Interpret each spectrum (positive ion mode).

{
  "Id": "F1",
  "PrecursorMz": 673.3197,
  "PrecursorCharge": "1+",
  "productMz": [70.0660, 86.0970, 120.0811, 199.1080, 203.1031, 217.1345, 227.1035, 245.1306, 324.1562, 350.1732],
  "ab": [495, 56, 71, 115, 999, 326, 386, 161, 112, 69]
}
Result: Best ion formula, uncertain: C32H45N6O10+. Confidence 0.54. Retention time: 7.5 min.
Assigned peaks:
- 70.0660 = C4H8N+
- 86.0970 = C5H12N+
- 120.0811 = C8H10N+
- 199.1080 = C9H15N2O3+
- 203.1031 = C8H15N2O4+
- 217.1345 = C13H17N2O+
- 227.1035 = C10H15N2O4+
- 245.1306 = C14H17N2O2+
- 324.1562 = C15H22N3O5+
- 350.1732 = C17H24N3O5+

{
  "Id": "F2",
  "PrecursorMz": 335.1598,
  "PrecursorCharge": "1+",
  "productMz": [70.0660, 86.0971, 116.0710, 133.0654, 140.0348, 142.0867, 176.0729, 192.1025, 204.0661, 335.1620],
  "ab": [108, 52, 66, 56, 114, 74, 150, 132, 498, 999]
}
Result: Ion C17H23N2O5+, likely [M+H]+ of C17H22N2O5; structure open. Likely class: Carboxylic acids and derivatives. Confidence 0.84. Retention time: 7.5 min.
Assigned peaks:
- 70.0660 = C4H8N+
- 86.0971 = C5H12N+
- 116.0710 = C5H10NO2+
- 133.0654 = C9H9O+
- 140.0348 = C6H6NO3+
- 142.0867 = C7H12NO2+
- 192.1025 = C11H14NO2+
- 204.0661 = C11H10NO3+
- 335.1620 = C17H23N2O5+ precursor

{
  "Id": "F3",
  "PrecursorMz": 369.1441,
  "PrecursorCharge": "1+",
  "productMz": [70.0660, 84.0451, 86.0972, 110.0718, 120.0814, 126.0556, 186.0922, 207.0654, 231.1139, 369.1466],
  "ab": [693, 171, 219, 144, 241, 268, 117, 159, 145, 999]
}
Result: Best ion formula, uncertain: C20H21N2O5+. The call may need more than this one scan. Confidence 0.51. Retention time: 7.5 min.
Assigned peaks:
- 70.0660 = C4H8N+
- 84.0451 = C4H6NO+
- 86.0972 = C5H12N+
- 120.0814 = C8H10N+
- 126.0556 = C6H8NO2+
- 186.0922 = C12H12NO+
- 207.0654 = C11H11O4+
- 231.1139 = C13H15N2O2+
- 369.1466 = C20H21N2O5+ precursor

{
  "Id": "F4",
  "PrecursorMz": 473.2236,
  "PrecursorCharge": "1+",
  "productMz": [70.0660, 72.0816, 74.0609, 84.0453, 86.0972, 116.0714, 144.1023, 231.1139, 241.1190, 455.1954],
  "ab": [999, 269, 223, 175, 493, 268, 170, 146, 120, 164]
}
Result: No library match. Tentative formulas, best first: C20H33N4O9+, score 0.15. Fragments with one fitting formula: 144.1023 C7H14NO2+, 116.0714 C5H10NO2+, 86.0972 C5H12N+, 84.0453 C4H6NO+, 74.0609 C3H8NO+, 72.0816 C4H10N+, 70.0660 C4H8N+. Commonly read as 86.0972 (leucine or isoleucine immonium), 84.0453 (glutamate or glutamine fragment), 70.0660 (proline immonium), though other structures fit. Retention time: 7.5 min.

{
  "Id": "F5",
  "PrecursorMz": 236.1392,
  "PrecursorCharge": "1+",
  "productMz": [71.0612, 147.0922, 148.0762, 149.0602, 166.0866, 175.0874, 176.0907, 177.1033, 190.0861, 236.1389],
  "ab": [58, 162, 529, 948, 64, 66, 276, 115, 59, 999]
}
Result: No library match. Tentative formulas, best first: C12H18N3O2+, score 0.89. Assuming C12H18N3O2+: fragment formulas: 177.1033 C10H13N2O+, 175.0874 C10H11N2O+, 166.0866 C9H12NO2+, 149.0602 C9H9O2+, 148.0762 C9H10NO+, 147.0922 C9H11N2+, 71.0612 C3H7N2+. Retention time: 7.5 min.

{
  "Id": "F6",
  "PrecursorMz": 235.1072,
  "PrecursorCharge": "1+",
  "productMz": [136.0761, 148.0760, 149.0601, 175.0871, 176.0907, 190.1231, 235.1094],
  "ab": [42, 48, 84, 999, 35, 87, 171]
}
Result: Ion C12H15N2O3+, likely [M+H]+ of C12H14N2O3; structure open. Confidence 0.78. Retention time: 7.5 min.
Assigned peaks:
- 136.0761 = C8H10NO+ loss of C4H5NO2
- 148.0760 = C9H10NO+ loss of C3H5NO2
- 149.0601 = C9H9O2+ loss of C3H6N2O
- 175.0871 = C10H11N2O+ loss of C2H4O2
- 235.1094 = C12H15N2O3+ precursor

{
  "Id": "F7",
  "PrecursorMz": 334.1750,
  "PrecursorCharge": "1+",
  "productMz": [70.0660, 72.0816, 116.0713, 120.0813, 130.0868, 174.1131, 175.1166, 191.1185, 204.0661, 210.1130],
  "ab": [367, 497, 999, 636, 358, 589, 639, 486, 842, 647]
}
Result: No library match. Tentative formulas, best first: C17H24N3O4+, score 0.52. If right, neutral C17H23N3O4, [M+H]+. Assuming C17H24N3O4+: assigned ions: 210.1130 C11H16NO3+, 204.0661 C11H10NO3+, 191.1185 C11H15N2O+, 174.1131 C8H16NO3+, 130.0868 C6H12NO2+, 120.0813 C8H10N+, 116.0713 C5H10NO2+, 72.0816 C4H10N+, 70.0660 C4H8N+. Retention time: 7.5 min.

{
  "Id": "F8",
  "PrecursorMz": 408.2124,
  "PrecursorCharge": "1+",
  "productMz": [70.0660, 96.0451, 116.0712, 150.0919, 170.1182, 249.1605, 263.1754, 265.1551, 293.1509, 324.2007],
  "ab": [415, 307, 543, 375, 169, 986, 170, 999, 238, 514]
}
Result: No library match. Tentative formulas, best first: C20H30N3O6+, score 0.37. Fragments with one fitting formula: 170.1182 C9H16NO2+, 150.0919 C9H12NO+, 116.0712 C5H10NO2+, 96.0451 C5H6NO+, 70.0660 C4H8N+. Commonly read as 70.0660 (proline immonium), though other structures fit. Retention time: 7.5 min.

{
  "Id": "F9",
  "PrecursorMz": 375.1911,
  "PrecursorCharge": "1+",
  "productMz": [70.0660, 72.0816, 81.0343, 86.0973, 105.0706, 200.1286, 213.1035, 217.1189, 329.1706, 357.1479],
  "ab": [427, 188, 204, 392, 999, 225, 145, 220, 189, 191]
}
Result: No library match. Tentative formulas, best first: C20H27N2O5+, score 0.61. If right, neutral C20H26N2O5, [M+H]+. Assuming C20H27N2O5+: assigned ions: 217.1189 C9H17N2O4+, 213.1035 C13H13N2O+, 200.1286 C10H18NO3+, 105.0706 C8H9+, 86.0973 C5H12N+, 81.0343 C5H5O+, 72.0816 C4H10N+, 70.0660 C4H8N+. Retention time: 7.5 min.

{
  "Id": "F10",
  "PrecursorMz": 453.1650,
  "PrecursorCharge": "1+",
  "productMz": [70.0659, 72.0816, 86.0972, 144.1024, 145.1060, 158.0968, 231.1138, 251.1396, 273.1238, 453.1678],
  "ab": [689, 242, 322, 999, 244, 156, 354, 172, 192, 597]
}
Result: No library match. Tentative formulas, best first: C16H29N4O9S+, score 0.09. Fragments with one fitting formula: 158.0968 C11H12N+, 144.1024 C7H14NO2+, 86.0972 C5H12N+, 72.0816 C4H10N+, 70.0659 C4H8N+. Commonly read as 86.0972 (leucine or isoleucine immonium), 70.0659 (proline immonium), though other structures fit. Retention time: 7.5 min.

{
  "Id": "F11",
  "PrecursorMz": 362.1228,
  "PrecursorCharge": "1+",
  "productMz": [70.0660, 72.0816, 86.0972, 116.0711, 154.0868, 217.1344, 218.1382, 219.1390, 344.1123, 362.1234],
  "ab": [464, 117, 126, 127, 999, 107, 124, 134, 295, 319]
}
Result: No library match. No formula scored well. Fragments with one fitting formula: 154.0868 C8H12NO2+, 116.0711 C5H10NO2+, 86.0972 C5H12N+, 72.0816 C4H10N+, 70.0660 C4H8N+. Commonly read as 70.0660 (proline immonium), though other structures fit. Retention time: 7.5 min.

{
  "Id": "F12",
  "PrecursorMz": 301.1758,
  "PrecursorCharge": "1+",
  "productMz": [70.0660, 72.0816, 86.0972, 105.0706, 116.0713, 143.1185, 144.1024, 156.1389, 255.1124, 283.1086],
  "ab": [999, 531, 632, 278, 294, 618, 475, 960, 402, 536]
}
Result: Best ion formula, uncertain: C14H25N2O5+. The call may need more than this one scan. Confidence 0.57. Retention time: 7.5 min.
Assigned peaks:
- 70.0660 = C4H8N+
- 72.0816 = C4H10N+
- 86.0972 = C5H12N+
- 105.0706 = C8H9+
- 116.0713 = C5H10NO2+
- 143.1185 = C7H15N2O+
- 144.1024 = C7H14NO2+
- 156.1389 = C9H18NO+

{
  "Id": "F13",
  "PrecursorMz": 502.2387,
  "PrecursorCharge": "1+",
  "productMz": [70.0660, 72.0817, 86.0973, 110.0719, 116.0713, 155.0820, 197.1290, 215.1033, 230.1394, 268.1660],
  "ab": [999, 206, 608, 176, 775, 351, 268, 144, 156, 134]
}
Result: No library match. Tentative formulas, best first: C22H36N3O10+, score 0.47. Fragments with one fitting formula: 155.0820 C7H11N2O2+, 116.0713 C5H10NO2+, 110.0719 C5H8N3+, 86.0973 C5H12N+, 72.0817 C4H10N+, 70.0660 C4H8N+. Commonly read as 110.0719 (histidine immonium), 86.0973 (leucine or isoleucine immonium), 70.0660 (proline immonium), though other structures fit. Retention time: 7.5 min.

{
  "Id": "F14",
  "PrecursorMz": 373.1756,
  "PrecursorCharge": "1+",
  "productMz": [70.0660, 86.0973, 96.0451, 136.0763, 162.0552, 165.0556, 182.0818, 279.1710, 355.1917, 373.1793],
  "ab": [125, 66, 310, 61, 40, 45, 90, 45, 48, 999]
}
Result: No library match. Tentative formulas, best first: C20H25N2O5+, score 0.74. If right, neutral C20H24N2O5, [M+H]+. Assuming C20H25N2O5+: fragment formulas: 182.0818 C9H12NO3+, 165.0556 C9H9O3+, 162.0552 C9H8NO2+, 136.0763 C8H10NO+, 96.0451 C5H6NO+, 86.0973 C5H12N+, 70.0660 C4H8N+. Retention time: 7.5 min.

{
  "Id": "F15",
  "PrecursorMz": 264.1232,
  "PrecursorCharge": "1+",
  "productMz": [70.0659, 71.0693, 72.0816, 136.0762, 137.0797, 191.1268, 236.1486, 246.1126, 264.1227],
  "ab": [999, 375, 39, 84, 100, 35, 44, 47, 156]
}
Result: Ion C14H18NO4+, likely [M+H]+ of C14H17NO4; structure open. Confidence 0.88. Retention time: 7.5 min.
Assigned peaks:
- 70.0659 = C4H8N+
- 136.0762 = C8H10NO+
- 246.1126 = C14H16NO3+ loss of H2O
- 264.1227 = C14H18NO4+ precursor

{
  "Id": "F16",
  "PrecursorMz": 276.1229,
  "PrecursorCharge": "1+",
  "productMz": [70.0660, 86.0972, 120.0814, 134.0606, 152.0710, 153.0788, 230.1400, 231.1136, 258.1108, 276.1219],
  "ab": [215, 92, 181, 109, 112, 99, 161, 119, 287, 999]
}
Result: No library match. No formula scored well. Fragments with one fitting formula: 152.0710 C8H10NO2+, 120.0814 C8H10N+, 86.0972 C5H12N+, 70.0660 C4H8N+. Commonly read as 120.0814 (phenylalanine immonium), 86.0972 (leucine or isoleucine immonium), 70.0660 (proline immonium), though other structures fit. Retention time: 7.5 min.

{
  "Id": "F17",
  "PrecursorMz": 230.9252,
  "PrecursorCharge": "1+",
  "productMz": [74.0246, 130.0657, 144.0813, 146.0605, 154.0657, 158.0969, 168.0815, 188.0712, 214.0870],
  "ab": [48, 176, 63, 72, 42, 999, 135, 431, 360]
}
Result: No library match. No formula scored well. Retention time: 7.5 min.

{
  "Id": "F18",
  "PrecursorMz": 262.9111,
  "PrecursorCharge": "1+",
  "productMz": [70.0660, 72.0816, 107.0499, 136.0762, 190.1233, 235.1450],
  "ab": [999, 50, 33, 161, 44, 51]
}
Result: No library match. No formula scored well. Retention time: 7.5 min.

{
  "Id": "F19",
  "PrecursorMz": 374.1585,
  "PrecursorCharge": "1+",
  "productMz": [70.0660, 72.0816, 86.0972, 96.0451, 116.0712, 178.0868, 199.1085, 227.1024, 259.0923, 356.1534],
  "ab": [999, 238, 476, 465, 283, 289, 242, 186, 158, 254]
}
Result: Best ion formula, uncertain: C20H24NO6+. A better scan would help confirm this. Confidence 0.85. Retention time: 7.5 min.
Assigned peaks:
- 70.0660 = C4H8N+
- 72.0816 = C4H10N+
- 86.0972 = C5H12N+
- 96.0451 = C5H6NO+
- 116.0712 = C5H10NO2+
- 178.0868 = C10H12NO2+

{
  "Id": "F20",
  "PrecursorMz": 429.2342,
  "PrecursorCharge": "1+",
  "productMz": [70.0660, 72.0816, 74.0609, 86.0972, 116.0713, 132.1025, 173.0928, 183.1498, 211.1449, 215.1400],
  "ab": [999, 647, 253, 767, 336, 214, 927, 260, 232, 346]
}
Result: Best ion formula, uncertain: C19H33N4O7+. Confidence 0.56. Retention time: 7.5 min.
Assigned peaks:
- 70.0660 = C4H8N+
- 72.0816 = C4H10N+
- 74.0609 = C3H8NO+
- 86.0972 = C5H12N+
- 116.0713 = C5H10NO2+
- 132.1025 = C6H14NO2+
- 173.0928 = C7H13N2O3+
- 183.1498 = C10H19N2O+
- 211.1449 = C11H19N2O2+
- 215.1400 = C10H19N2O3+

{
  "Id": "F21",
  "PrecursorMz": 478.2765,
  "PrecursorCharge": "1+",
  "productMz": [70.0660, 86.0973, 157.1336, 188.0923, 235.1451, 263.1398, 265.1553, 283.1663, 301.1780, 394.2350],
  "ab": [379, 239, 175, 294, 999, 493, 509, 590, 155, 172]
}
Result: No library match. No formula scored well. Fragments with one fitting formula: 86.0973 C5H12N+, 70.0660 C4H8N+. Commonly read as 86.0973 (leucine or isoleucine immonium), 70.0660 (proline immonium), though other structures fit. Retention time: 7.5 min.

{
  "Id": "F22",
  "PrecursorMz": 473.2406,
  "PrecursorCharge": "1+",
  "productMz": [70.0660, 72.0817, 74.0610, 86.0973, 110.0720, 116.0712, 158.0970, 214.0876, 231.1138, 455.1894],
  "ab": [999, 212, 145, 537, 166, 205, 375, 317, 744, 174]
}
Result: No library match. No formula scored well. Fragments with one fitting formula: 158.0970 C11H12N+, 116.0712 C5H10NO2+, 110.0720 C5H8N3+, 86.0973 C5H12N+, 72.0817 C4H10N+, 70.0660 C4H8N+. Commonly read as 110.0720 (histidine immonium), 86.0973 (leucine or isoleucine immonium), 70.0660 (proline immonium), though other structures fit. Retention time: 7.5 min.

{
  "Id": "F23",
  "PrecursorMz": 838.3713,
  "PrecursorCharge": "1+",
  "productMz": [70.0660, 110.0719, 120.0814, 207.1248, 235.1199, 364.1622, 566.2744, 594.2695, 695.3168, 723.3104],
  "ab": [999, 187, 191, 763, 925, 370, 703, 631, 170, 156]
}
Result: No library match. No formula scored well. Fragments with one fitting formula: 120.0814 C8H10N+, 110.0719 C5H8N3+, 70.0660 C4H8N+. Commonly read as 120.0814 (phenylalanine immonium), 110.0719 (histidine immonium), 70.0660 (proline immonium), though other structures fit. Retention time: 7.5 min.

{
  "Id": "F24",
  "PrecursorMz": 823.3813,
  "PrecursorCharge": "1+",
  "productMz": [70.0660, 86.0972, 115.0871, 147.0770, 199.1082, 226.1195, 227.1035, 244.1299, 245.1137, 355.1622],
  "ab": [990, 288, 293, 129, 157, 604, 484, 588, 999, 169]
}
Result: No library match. No formula scored well. Fragments with one fitting formula: 147.0770 C5H11N2O3+, 115.0871 C5H11N2O+, 86.0972 C5H12N+, 70.0660 C4H8N+. Commonly read as 86.0972 (leucine or isoleucine immonium), 70.0660 (proline immonium), though other structures fit. Retention time: 7.5 min.

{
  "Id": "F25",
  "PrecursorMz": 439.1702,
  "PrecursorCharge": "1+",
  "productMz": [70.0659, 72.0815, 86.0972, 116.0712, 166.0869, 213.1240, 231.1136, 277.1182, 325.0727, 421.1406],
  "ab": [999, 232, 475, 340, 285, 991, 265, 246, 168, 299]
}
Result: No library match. No formula scored well. Precursor loses C6H10O5 to 277.1182. Fragments with one fitting formula: 116.0712 C5H10NO2+, 86.0972 C5H12N+, 72.0815 C4H10N+, 70.0659 C4H8N+. Commonly read as 86.0972 (leucine or isoleucine immonium), 70.0659 (proline immonium), though other structures fit. Retention time: 7.5 min.

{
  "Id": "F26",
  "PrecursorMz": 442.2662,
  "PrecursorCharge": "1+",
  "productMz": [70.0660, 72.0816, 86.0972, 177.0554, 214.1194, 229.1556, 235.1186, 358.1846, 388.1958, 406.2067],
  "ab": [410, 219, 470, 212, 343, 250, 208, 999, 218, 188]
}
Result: Ion C20H36N5O6+, likely [M+H]+ of C20H35N5O6; structure open. Confidence 0.84. Retention time: 7.5 min.
Assigned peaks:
- 70.0660 = C4H8N+
- 72.0816 = C4H10N+
- 86.0972 = C5H12N+
- 177.0554 = C10H9O3+
- 214.1194 = C9H16N3O3+
- 229.1556 = C11H21N2O3+
- 235.1186 = C10H19O6+

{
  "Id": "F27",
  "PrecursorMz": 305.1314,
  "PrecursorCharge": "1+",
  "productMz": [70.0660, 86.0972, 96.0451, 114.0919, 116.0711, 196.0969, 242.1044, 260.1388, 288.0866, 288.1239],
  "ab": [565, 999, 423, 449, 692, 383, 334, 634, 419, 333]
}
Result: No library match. No formula scored well. Fragments with one fitting formula: 116.0711 C5H10NO2+, 114.0919 C6H12NO+, 96.0451 C5H6NO+, 86.0972 C5H12N+, 70.0660 C4H8N+. Commonly read as 86.0972 (leucine or isoleucine immonium), 70.0660 (proline immonium), though other structures fit. Retention time: 7.5 min.

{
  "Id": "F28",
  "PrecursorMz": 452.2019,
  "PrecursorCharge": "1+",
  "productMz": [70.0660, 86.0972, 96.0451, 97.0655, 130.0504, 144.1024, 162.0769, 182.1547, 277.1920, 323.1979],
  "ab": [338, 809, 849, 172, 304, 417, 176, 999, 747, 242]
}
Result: Best ion formula, uncertain: C21H30N3O8+. Another ion of the same compound would help confirm this. Confidence 0.67. Retention time: 7.5 min.
Assigned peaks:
- 70.0660 = C4H8N+
- 86.0972 = C5H12N+
- 96.0451 = C5H6NO+
- 97.0655 = C6H9O+
- 130.0504 = C5H8NO3+
- 144.1024 = C7H14NO2+
- 162.0769 = C6H12NO4+
- 182.1547 = C11H20NO+
- 277.1920 = C16H25N2O2+
- 323.1979 = C17H27N2O4+

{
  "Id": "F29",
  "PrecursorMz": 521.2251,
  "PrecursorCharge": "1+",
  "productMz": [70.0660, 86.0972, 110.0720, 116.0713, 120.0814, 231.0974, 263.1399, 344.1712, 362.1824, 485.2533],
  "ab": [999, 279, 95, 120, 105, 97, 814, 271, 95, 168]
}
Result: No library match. No formula scored well. Fragments with one fitting formula: 120.0814 C8H10N+, 116.0713 C5H10NO2+, 110.0720 C5H8N3+, 86.0972 C5H12N+, 70.0660 C4H8N+. Commonly read as 86.0972 (leucine or isoleucine immonium), 70.0660 (proline immonium), though other structures fit. Retention time: 7.5 min.

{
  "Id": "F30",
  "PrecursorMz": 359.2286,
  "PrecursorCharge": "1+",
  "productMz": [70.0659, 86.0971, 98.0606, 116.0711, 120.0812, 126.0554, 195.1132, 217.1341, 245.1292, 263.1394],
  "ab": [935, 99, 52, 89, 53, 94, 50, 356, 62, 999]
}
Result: Best ion formula, uncertain: C16H31N4O5+. The call may need more than this one scan. Confidence 0.63. Retention time: 7.5 min.
Assigned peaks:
- 70.0659 = C4H8N+
- 86.0971 = C5H12N+
- 98.0606 = C5H8NO+
- 116.0711 = C5H10NO2+
- 120.0812 = C8H10N+
- 126.0554 = C6H8NO2+
- 195.1132 = C10H15N2O2+
- 217.1341 = C13H17N2O+
- 245.1292 = C14H17N2O2+
- 263.1394 = C14H19N2O3+ loss of C2H12N2O2

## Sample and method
Source given for the study: cereal vinegar sediment (food)
Acquired on: Q Exactive HF-X
Study design: Untargeted LC-MS/MS profiling of the metabolite composition of cereal vinegar sediment, a precipitate from traditional grain vinegar. Runs are replicate extracts of the same sediment in positive mode; the hepatoprotective mouse study is not part of these runs.
Run details: extract: 80% methanol; material: cereal vinegar sediment; method: positive mode, HSS T3, Q Exactive HF-X
Data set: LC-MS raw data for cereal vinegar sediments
Keywords: cereal vinegar sediment, LC-MS
